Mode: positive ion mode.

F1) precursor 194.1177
	57.0708 / 1
	58.0656 / 18 C3H8N+ (C8H8O2 lost)
	67.0549 / 4 C5H7+ (C6H9NO2 lost)
	81.0707 / 6 C6H9+ (C5H7NO2 lost)
	91.0548 / 2
	93.0711 / 5
	95.0492 / 57 C6H7O+ (C5H9NO lost)
	95.0865 / 5 C7H11+ (C4H5NO2 lost)
	102.9488 / 3
	107.0505 / 4
	107.0867 / 2
	113.9638 / 11
	118.9447 / 1
	119.9526 / 1
	121.0300 / 5
	123.0805 / 8 C8H11O+ (C3H5NO lost)
	125.9657 / 4
	126.9734 / 4
	131.9523 / 4
	131.9744 / 7
	133.1023 / 2
	135.0442 / 69 C8H7O2+ (C3H9N lost)
	135.1185 / 2
	136.0494 / 6
	144.9839 / 2
	149.0618 / 19
	149.9619 / 9
	167.0704 / 71
	167.9737 / 2
	168.0750 / 2
	172.9803 / 7
	194.1178 / 100 precursor
ID: C11H16NO2+; most likely C11H15NO2 as [M+H]+. No structure assigned. Confidence 0.73. tR 5.0 min.

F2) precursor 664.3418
	62.0608 / 15 C2H8NO+
	67.0551 / 23 C5H7+
	79.0549 / 19 C6H7+
	81.0707 / 23 C6H9+
	86.0601 / 62 C4H8NO+
	86.0970 / 8 C5H12N+
	91.0552 / 20 C7H7+
	93.0709 / 17 C7H9+
	95.0866 / 18 C7H11+
	97.0294 / 22 C5H5O2+
	98.0609 / 7 C5H8NO+
	105.0707 / 8 C8H9+
	107.0861 / 11 C8H11+
	109.1021 / 7 C8H13+
	110.0602 / 28 C6H8NO+
	119.0868 / 18
	122.0284 / 20
	122.0603 / 31 C7H8NO+
	124.0767 / 7 C7H10NO+
	129.0555 / 8 C6H9O3+
	131.0871 / 17
	133.1025 / 7
	134.0616 / 17
	140.0708 / 30 C7H10NO2+
	152.0706 / 41 C8H10NO2+
	170.0835 / 16
	171.1194 / 7
	184.0755 / 6 C12H10NO+
	188.0944 / 26
	203.1823 / 18
	206.1049 / 7
	220.0390 / 12
	231.0470 / 16
	361.2737 / 100 C23H37O3+
	362.2832 / 22
	580.3164 / 7
ID: C31H55NO12P+; most likely C31H54NO12P as [M+H]+. No structure assigned. Confidence 0.90. tR 5.0 min.
Ranked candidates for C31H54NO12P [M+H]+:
  CCCCCC=CCC=CCC=CCC=CCCCC(=O)OC(CO)COP(=O)(O)OCCNCC1(O)OCC(O)C(O)C1O (in silico) 14%
  CCCCCC=CCC=CCC=CCC=CCCCC(=O)OCC(O)COP(=O)(O)OCCNCC1(O)OCC(O)C(O)C1O (in silico) 8%
  none of these 78%

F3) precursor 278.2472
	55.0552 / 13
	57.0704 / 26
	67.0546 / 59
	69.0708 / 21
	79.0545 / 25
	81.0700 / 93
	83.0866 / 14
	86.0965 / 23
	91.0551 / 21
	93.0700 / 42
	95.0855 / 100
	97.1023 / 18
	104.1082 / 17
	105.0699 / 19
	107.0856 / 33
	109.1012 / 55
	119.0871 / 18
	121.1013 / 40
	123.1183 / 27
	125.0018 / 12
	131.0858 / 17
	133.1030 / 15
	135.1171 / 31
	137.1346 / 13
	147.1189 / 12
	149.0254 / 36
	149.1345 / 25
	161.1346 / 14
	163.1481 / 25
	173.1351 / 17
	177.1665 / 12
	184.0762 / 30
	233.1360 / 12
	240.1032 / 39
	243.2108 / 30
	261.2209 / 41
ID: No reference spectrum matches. Ranked ion formulas (unconfirmed): C18H32NO+ (82% of fragment height). Top candidate: [M+H]+ of C18H31NO. If C18H32NO+: fragment formulas: 261.2209 C18H29O+, 243.2108 C18H27+, 163.1481 C12H19+, 135.1171 C10H15+, 131.0858 C10H11+, 121.1013 C9H13+, 109.1012 C8H13+, 107.0856 C8H11+, 105.0699 C8H9+, 104.1082 C5H14NO+, 97.1023 C7H13+, 95.0855 C7H11+, 93.0700 C7H9+, 91.0551 C7H7+, 86.0965 C5H12N+, 83.0866 C6H11+, 81.0700 C6H9+, 79.0545 C6H7+, 69.0708 C5H9+, 67.0546 C5H7+, 57.0704 C4H9+, 55.0552 C4H7+. Neutral losses: NH3 to 261.2209, H2O + NH3 to 243.2108. tR 5.0 min.

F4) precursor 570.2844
	60.0448 / 9 C2H6NO+
	60.0812 / 6 C3H10N+
	67.0546 / 18 C5H7+
	79.0544 / 16 C6H7+
	81.0700 / 16 C6H9+
	86.0965 / 17 C5H12N+
	88.0393 / 59 C3H6NO2+
	91.0542 / 19 C7H7+
	93.0699 / 21 C7H9+
	95.0855 / 12 C7H11+
	98.9841 / 20 H4O4P+
	104.1070 / 36 C5H14NO+
	105.0699 / 14 C8H9+
	105.1104 / 8
	106.0499 / 35 C3H8NO3+
	107.0855 / 11 C8H11+
	109.1012 / 5 C8H13+
	117.0700 / 8 C9H9+
	119.0856 / 14 C9H11+
	121.1013 / 7 C9H13+
	125.0000 / 7 C2H6O4P+
	129.0699 / 6 C10H9+
	131.0858 / 13 C10H11+
	133.1014 / 9 C10H13+
	143.0856 / 6 C11H11+
	145.1014 / 8 C11H13+
	155.0104 / 8 C3H8O5P+
	157.1010 / 6 C12H13+
	159.1169 / 6 C12H15+
	171.1169 / 6 C13H15+
	173.0212 / 10 C3H10O6P+
	184.0735 / 100 C5H15NO4P+
	185.0771 / 25
	186.0777 / 6
	385.2737 / 36
	386.2772 / 13
ID: A weak lead: LPS 22:6, C28H44NO9P, [M+H]+. Confidence 0.59. tR 5.1 min.

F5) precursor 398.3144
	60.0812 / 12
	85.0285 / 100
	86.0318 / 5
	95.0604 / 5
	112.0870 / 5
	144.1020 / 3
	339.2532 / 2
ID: Best ion formula, uncertain: C25H40N3O+. This scan alone may not settle the call. tR 5.1 min.

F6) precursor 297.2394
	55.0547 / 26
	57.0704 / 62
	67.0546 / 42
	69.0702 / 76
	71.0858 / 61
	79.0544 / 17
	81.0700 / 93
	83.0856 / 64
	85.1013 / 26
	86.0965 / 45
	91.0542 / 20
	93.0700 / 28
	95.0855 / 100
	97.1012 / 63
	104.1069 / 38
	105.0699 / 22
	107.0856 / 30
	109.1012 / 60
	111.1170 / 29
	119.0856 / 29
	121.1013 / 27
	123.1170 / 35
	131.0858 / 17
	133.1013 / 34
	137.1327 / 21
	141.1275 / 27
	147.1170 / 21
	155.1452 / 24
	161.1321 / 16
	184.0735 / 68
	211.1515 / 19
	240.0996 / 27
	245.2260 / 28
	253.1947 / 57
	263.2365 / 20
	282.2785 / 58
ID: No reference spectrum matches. Formula: undetermined. Small ions: 104.1069 C5H14NO+, 97.1012 C7H13+, 95.0855 C7H11+, 93.0700 C7H9+, 91.0542 C7H7+, 86.0965 C5H12N+, 85.1013 C6H13+, 83.0856 C6H11+, 81.0700 C6H9+, 79.0544 C6H7+, 71.0858 C5H11+, 69.0702 C5H9+, 67.0546 C5H7+, 57.0704 C4H9+, 55.0547 C4H7+. Commonly read as 104.1069 (choline), 91.0542 (benzyl or tropylium), though other structures fit. tR 5.1 min.

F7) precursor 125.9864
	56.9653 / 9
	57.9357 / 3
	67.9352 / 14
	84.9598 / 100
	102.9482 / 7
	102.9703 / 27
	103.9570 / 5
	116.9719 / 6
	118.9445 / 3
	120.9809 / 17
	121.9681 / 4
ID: Likely calcium adduct ion: CaC3H4NO2+. Confidence 0.65. tR 5.1 min.

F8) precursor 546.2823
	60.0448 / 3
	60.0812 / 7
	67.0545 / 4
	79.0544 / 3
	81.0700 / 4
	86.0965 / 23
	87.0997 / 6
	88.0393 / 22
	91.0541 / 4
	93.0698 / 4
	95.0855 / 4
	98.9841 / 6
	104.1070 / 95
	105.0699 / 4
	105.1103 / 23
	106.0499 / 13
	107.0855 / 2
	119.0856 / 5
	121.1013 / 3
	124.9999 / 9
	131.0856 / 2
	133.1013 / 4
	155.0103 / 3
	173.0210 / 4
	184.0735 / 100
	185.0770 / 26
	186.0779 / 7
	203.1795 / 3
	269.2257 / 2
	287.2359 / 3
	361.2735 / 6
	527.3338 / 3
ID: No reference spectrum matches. Formula: undetermined. Small ions: 119.0856 C9H11+, 106.0499 C3H8NO3+, 104.1070 C5H14NO+, 88.0393 C3H6NO2+, 86.0965 C5H12N+, 60.0812 C3H10N+. Commonly read as 104.1070 (choline), though other structures fit. tR 5.1 min.

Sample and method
Organism: Mus musculus
MS platform: Q-Exactive
Study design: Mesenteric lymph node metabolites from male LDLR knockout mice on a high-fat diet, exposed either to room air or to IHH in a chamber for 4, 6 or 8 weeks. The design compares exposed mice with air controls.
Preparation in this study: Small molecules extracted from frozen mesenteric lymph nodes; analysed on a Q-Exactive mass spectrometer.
Genotype: LDLR knockout
Latitude and longitude as deposited: 32.84 N, 117.26 W
Time: 4 weeks
Material: mesenteric lymph node
Treatment: IHH exposure in chamber
Medium: high-fat diet
Project: Mouse Mesenteric Lymph Node Metabolites
